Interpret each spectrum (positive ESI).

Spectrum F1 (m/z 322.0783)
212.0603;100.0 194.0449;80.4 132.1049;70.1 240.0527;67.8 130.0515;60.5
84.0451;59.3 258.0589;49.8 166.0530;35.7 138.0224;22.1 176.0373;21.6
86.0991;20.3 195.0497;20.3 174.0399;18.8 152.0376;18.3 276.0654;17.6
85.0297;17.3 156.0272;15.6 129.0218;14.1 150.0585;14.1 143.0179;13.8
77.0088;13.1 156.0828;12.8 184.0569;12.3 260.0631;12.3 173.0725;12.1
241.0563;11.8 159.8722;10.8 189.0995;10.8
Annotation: Ion formula probably C11H16NO10+. tR 0.6 min.

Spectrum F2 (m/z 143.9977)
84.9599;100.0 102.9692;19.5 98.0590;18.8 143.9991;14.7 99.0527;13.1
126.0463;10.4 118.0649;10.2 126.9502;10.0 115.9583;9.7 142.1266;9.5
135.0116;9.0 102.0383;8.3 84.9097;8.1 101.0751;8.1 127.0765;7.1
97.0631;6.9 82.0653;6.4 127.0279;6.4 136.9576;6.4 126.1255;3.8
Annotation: No confident formula. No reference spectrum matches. tR 0.7 min.

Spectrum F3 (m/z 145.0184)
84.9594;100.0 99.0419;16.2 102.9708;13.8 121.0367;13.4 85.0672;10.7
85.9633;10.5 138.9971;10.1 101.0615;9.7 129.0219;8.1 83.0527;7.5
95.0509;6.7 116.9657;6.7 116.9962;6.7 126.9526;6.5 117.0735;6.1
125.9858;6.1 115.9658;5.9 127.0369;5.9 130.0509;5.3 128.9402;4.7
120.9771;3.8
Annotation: Losses from the precursor: C3H6 to 102.9708. No confident formula. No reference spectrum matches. tR 0.9 min.

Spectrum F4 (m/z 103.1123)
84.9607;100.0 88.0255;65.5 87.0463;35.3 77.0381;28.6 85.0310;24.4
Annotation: C6H15O+; most likely C6H14O as [M+H]+. No structure assigned. tR 1.0 min.

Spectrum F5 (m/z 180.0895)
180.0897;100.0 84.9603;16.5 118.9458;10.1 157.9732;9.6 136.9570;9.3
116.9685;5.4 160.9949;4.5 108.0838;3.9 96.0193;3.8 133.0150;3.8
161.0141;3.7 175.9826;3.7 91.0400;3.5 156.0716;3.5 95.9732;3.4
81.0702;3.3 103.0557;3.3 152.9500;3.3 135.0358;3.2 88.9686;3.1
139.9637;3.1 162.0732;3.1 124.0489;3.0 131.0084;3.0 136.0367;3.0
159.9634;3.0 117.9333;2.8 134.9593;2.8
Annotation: By mass alone: 103.0557 C8H7+, 96.0193 C3H2N3O+, 91.0400 C3H7O3+. No confident formula. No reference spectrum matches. tR 1.0 min.

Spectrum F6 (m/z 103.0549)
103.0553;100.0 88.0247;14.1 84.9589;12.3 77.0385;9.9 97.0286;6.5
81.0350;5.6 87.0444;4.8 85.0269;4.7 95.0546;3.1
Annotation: Ion formula probably C8H7+. May be an in-source fragment. tR 1.1 min.

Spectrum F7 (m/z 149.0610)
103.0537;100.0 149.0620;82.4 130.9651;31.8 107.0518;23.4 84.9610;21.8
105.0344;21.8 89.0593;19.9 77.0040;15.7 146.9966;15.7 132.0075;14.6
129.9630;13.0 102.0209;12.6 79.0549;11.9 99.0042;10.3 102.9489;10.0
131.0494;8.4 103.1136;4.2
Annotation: C9H9O2+; most likely C9H8O2 as [M+H]+. No structure assigned. tR 1.1 min.

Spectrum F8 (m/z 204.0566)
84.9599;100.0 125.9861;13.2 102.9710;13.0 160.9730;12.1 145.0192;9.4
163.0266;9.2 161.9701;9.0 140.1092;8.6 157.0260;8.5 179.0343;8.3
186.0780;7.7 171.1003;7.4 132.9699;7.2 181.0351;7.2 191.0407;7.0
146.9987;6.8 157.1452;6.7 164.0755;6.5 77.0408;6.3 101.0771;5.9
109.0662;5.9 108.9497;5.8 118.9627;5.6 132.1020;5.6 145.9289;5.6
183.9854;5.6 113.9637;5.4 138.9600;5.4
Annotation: No confident formula. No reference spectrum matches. tR 1.4 min.

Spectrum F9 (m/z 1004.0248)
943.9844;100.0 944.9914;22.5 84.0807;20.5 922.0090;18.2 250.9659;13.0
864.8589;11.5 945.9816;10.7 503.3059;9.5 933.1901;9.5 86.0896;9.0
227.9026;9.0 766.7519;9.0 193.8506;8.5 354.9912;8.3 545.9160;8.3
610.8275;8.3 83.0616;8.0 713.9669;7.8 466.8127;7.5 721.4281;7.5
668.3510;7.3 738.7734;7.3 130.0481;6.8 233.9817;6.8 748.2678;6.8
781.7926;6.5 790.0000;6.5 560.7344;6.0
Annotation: By mass alone: 84.0807 C5H10N+, 83.0616 C4H7N2+. Often a marker: 84.0807 (lysine or pipecolate immonium); isomers are possible. No confident formula. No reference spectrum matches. tR 1.5 min.

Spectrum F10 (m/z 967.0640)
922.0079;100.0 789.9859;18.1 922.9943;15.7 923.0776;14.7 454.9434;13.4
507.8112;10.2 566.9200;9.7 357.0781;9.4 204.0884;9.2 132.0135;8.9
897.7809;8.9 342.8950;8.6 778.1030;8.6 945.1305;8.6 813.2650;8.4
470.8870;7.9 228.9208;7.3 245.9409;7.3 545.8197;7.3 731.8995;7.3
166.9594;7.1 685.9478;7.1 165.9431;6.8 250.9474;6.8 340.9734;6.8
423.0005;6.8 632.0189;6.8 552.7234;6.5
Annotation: Losses from the precursor: CO2 to 923.0776, C2H7N to 922.0079. No confident formula. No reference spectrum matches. tR 1.5 min.

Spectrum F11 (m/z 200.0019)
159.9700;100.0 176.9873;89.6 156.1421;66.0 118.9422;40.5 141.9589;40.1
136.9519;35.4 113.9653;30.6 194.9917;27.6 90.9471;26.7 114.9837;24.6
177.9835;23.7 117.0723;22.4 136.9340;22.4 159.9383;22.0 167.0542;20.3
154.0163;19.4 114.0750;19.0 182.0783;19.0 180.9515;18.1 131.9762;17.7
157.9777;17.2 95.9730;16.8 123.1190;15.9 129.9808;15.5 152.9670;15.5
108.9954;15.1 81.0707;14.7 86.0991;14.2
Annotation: No confident formula. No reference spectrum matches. tR 1.6 min.

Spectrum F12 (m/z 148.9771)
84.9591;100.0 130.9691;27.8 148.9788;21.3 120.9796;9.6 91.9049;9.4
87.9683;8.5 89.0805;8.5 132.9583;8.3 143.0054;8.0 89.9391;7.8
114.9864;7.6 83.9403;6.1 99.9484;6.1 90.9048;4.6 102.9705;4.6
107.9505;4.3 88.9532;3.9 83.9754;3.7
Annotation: Reads as inorganic or metal-containing ion. tR 1.7 min.

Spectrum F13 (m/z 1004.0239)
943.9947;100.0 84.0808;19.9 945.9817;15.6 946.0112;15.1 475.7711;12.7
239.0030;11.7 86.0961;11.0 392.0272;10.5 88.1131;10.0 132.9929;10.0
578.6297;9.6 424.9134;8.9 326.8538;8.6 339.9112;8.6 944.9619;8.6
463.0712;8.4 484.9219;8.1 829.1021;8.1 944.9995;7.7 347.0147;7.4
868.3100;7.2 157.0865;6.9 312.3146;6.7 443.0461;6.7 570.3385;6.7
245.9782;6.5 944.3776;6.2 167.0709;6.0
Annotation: By mass alone: 88.1131 C5H14N+, 86.0961 C5H12N+, 84.0808 C5H10N+. Often a marker: 84.0808 (lysine or pipecolate immonium); isomers are possible. No confident formula. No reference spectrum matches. tR 2.0 min.

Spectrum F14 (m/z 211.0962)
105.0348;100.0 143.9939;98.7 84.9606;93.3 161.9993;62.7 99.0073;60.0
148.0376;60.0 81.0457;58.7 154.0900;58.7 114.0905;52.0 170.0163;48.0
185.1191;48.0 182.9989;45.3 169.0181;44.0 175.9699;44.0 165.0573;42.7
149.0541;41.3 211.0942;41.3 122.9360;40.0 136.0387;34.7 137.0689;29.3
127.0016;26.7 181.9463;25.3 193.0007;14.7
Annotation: Ion formula probably C11H15O4+. A better scan would help confirm this. Much of the strong signal is not assigned to this ion. tR 2.1 min.

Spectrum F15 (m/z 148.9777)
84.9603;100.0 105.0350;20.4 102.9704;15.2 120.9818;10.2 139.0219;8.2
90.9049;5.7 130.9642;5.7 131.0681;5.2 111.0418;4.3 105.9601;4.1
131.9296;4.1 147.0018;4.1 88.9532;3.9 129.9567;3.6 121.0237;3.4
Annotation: Reads as inorganic or metal-containing ion. tR 2.2 min.

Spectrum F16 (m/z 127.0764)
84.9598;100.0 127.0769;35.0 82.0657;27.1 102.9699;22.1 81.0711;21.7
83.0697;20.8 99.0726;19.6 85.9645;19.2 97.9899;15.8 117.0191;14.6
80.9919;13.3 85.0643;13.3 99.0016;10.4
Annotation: C7H11O2+; most likely C7H10O2 as [M+H]+. No structure assigned. Much of the strong signal is not assigned to this ion. tR 2.3 min.

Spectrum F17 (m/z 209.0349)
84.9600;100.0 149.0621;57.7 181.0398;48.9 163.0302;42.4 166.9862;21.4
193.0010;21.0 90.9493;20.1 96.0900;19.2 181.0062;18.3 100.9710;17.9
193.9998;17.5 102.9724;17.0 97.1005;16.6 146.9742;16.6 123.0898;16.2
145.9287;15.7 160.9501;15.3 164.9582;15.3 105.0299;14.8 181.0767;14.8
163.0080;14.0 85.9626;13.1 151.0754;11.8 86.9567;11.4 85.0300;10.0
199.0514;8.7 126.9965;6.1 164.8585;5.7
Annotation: Losses from the precursor: CO to 181.0398, CH2O2 to 163.0302. No confident formula. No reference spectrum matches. tR 2.3 min.

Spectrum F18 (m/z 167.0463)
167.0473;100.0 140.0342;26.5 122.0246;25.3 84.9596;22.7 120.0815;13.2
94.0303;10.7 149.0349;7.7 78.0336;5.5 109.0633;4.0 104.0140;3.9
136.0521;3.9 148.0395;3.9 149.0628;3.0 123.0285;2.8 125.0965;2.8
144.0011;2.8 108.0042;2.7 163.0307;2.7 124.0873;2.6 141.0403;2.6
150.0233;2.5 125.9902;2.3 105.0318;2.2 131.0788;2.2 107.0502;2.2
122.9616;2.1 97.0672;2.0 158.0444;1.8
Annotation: C7H7N2O3+; most likely C7H6N2O3 as [M+H]+. No structure assigned. Class: Pyridines and derivatives. A better scan would help confirm this. tR 2.5 min.
Peak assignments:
78.0336 = C5H4N+ (C2H3NO3 lost)
94.0303 = C5H4NO+ (C2H3NO2 lost)
122.0246 = C6H4NO2+ (CH3NO lost)
140.0342 = C6H6NO3+ (HCN lost)
149.0349 = C7H5N2O2+ (H2O lost)
167.0473 = C7H7N2O3+ (precursor)

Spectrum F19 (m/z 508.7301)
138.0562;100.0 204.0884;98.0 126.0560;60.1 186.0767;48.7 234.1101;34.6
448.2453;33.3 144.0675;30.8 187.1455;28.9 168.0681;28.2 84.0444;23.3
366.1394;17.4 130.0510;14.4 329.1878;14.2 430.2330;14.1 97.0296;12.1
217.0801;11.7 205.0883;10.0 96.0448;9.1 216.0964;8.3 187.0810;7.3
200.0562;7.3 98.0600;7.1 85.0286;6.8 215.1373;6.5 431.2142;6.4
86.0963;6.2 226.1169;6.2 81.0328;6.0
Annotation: By mass alone: 138.0562 C7H8NO2+, 130.0510 C5H8NO3+, 97.0296 C5H5O2+, 86.0963 C5H12N+, 85.0286 C4H5O2+, 84.0444 C4H6NO+. Often a marker: 84.0444 (glutamate or glutamine fragment); isomers are possible. No confident formula. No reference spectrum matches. tR 2.5 min.

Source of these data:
Organism or sample type: Homo sapiens
MS platform: maXis
Sample metadata: recent antibiotic use: <1 month; material: stool; clinical group: rotavirus vaccine responder; extract: ethanol extraction
Project: CMI - UVA Fecal Metabolomics 10.11.2018
Keywords: CMI, GNPS, Fecal, Metabolomics
